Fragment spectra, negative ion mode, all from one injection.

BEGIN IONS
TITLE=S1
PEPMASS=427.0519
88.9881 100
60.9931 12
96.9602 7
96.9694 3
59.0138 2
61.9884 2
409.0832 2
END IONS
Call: Candidate ion formulas, none certain: C12H20N4O7PS2- 0.13. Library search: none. CE 27.5.

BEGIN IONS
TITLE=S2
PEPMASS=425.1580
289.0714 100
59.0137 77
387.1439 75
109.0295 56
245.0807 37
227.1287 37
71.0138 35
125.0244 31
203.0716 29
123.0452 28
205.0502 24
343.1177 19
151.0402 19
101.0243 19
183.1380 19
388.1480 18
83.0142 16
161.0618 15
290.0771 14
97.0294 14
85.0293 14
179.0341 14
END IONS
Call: Low-mass fragments fit 125.0244 C6H5O3-, 123.0452 C7H7O2-, 109.0295 C6H5O2-, 101.0243 C4H5O3-, 97.0294 C5H5O2-, 85.0293 C4H5O2-, 83.0142 C4H3O2-, 71.0138 C3H3O2-, 59.0137 C2H3O2-. No formula scored well. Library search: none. CE 27.5.

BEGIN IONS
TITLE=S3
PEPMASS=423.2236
291.1812 100 C14H27O6-
423.2234 85 C19H35O10- precursor
101.0244 70 C4H5O3-
71.0138 58 C3H3O2-
59.0138 43 C2H3O2-
73.0294 33 C3H5O2-
85.0295 31 C4H5O2-
113.0245 23 C5H5O3-
161.0455 20 C6H9O5-
89.0245 16 C3H5O3-
83.0138 15 C4H3O2-
99.0088 14 C4H3O3-
292.1851 7
55.0188 6 C3H3O-
131.0349 6 C5H7O4-
125.0245 5 C6H5O3-
57.0345 5 C3H5O-
87.0086 5 C3H3O3-
159.0298 5 C6H7O5-
97.0293 4 C5H5O2-
95.0139 3
143.0351 3
END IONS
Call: [M-H]- of C19H36O10; a weak lead is CCCCCCCCOC1OC(COC2OCC(O)C(O)C2O)C(O)C(O)C1O or something close to it. CE 27.5.

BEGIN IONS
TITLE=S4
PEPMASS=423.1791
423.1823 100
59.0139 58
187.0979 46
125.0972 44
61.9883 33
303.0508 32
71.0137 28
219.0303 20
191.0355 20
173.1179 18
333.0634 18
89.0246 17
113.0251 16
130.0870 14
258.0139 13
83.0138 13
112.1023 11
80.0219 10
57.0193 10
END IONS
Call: Low-mass fragments fit 125.0972 C8H13O-, 89.0246 C3H5O3-, 83.0138 C4H3O2-, 71.0137 C3H3O2-, 59.0139 C2H3O2-. No formula scored well. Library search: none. CE 27.5.

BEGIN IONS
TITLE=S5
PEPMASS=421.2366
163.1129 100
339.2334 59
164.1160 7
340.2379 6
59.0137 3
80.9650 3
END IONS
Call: Low-mass fragments fit 163.1129 C11H15O-. Candidate ion formulas, none certain: C19H37N2O6S- 0.18. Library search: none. CE 27.5.

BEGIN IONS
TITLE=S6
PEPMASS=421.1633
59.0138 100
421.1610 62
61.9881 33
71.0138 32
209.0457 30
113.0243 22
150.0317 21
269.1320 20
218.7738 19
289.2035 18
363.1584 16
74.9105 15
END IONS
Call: Low-mass fragments fit 113.0243 C5H5O3-, 71.0138 C3H3O2-, 59.0138 C2H3O2-. No formula scored well. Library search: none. CE 27.5.

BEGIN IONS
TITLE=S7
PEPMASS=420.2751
121.0296 100 C7H5O2-
420.2753 50 C24H38NO5- precursor
122.0330 3
END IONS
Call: Tentative composition C24H38NO5-. CE 27.5.

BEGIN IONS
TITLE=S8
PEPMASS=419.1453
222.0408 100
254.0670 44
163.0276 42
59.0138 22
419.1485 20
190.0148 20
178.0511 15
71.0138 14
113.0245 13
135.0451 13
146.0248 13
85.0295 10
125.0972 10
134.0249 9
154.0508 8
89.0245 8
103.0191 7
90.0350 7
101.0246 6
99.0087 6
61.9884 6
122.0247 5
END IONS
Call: Low-mass fragments fit 154.0508 C7H8NO3-, 125.0972 C8H13O-, 122.0247 C6H4NO2-, 113.0245 C5H5O3-, 101.0246 C4H5O3-, 99.0087 C4H3O3-, 90.0350 C6H4N-, 89.0245 C3H5O3-, 85.0295 C4H5O2-, 71.0138 C3H3O2-, 59.0138 C2H3O2-. Candidate ion formulas, none certain: C20H23N2O8- 0.15. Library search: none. CE 27.5.

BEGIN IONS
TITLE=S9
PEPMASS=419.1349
419.1347 100 C21H23O9- precursor
213.0921 69 C14H13O2-
107.0504 23 C7H7O-
106.0425 10 C7H6O-•
211.0765 10 C14H11O2-
59.0138 9 C2H3O2-
257.0820 8 C15H13O4-
287.1858 6
376.1876 6
214.0955 5
71.0138 5 C3H3O2-
108.0219 4
121.0297 4 C7H5O2-
164.0718 4
93.0347 4 C6H5O-
112.9883 3 C4HO4-
101.0245 3 C4H5O3-
87.0088 2
61.9882 2
113.0245 2
186.1245 2
89.0246 2
END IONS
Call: [M-H]- of C21H24O9; a weak lead is O=C(O)c1c(O)cccc1CCc1ccc(OC2OC(CO)C(O)C(O)C2O)cc1 or something close to it. CE 27.5.
Ranked candidates for C21H24O9 [M-H]-: O=C(O)c1c(O)cccc1CCc1ccc(OC2OC(CO)C(O)C(O)C2O)cc1, p=0.63; something else, p=0.37

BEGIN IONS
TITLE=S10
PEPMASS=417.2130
285.2070 100 C16H29O4-
295.0245 15
59.0138 14 C2H3O2-
155.1077 10 C9H15O2-
286.2103 9
213.0918 8 C14H13O2-
112.9882 7 C4HO4-
87.0087 7 C3H3O3-
61.9883 5
267.1960 5 C16H27O3-
98.0248 4
71.0138 3
89.0244 3
103.0037 2
129.0922 2
240.0429 2
71.0500 2
72.9929 2
101.0241 2
227.1040 2
END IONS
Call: Likely formula C20H34O9 ([M-H]-, ion C20H33O9-). CE 27.5.

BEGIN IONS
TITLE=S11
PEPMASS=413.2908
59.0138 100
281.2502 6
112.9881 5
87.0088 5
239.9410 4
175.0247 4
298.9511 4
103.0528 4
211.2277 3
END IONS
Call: Candidate ion formulas, none certain: C23H41O6- 0.89. Under C23H41O6-: peaks explained: 175.0247 C6H7O6-, 112.9881 C4HO4-, 87.0088 C3H3O3-, 59.0138 C2H3O2-. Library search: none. CE 27.5.

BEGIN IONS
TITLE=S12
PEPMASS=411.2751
59.0138 100 C2H3O2-
326.1877 5
152.1077 4
53.9455 4
END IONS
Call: Likely formula C23H40O6 ([M-H]-, ion C23H39O6-). CE 27.5.

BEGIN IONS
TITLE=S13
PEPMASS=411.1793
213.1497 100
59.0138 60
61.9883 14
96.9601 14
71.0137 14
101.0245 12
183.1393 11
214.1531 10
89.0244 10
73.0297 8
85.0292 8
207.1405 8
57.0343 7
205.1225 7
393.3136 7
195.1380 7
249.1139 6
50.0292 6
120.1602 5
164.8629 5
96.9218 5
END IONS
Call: Low-mass fragments fit 101.0245 C4H5O3-, 89.0244 C3H5O3-, 85.0292 C4H5O2-, 73.0297 C3H5O2-, 71.0137 C3H3O2-, 59.0138 C2H3O2-, 57.0343 C3H5O-. No formula scored well. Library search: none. CE 27.5.

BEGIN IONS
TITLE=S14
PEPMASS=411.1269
118.0512 100 C4H8NO3- (piece *NC(C(=O)O)C(C)O)
72.0092 30 C2H2NO2-
100.0042 23 C3H2NO3-
74.0248 21 C2H4NO2- glycinate
144.0304 17 C5H6NO4- (piece *C(=O)NC(C(=O)O)C(C)O)
173.0458 9 C7H9O5-
59.0138 5 C2H3O2- acetate or sugar cross-ring ion
160.0262 5
101.0245 3
71.0139 3
93.0349 2
191.0562 2
END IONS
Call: [M-H]- of C15H20N6O8, probably N6-Threonylcarbamoyladenosine, CC(O)C(NC(=O)Nc1ncnc2c1ncn2C1OC(CO)C(O)C1O)C(=O)O. CE 27.5.
Ranked candidates for C15H20N6O8 [M-H]-: N6-Threonylcarbamoyladenosine, CC(O)C(NC(=O)Nc1ncnc2c1ncn2C1OC(CO)C(O)C1O)C(=O)O, p=0.85; something else, p=0.15

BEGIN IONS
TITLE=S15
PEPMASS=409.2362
152.9959 100 C3H6O5P-
78.9591 71 O3P-
409.2351 12 C19H38O7P- precursor
163.1128 7 C11H15O-
96.9696 5 H2O4P-
233.1545 4
171.0063 3
255.2324 2
END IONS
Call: Likely the lipid LPA 16:0 (C19H39O7P, [M-H]-). CE 27.5.

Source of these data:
Organism listed for the study: Tamarindus indica
Acquired on: Q Exactive
Dataset: Reference metabolome of Tamarindus indica, several tissues, redundant spectra removed
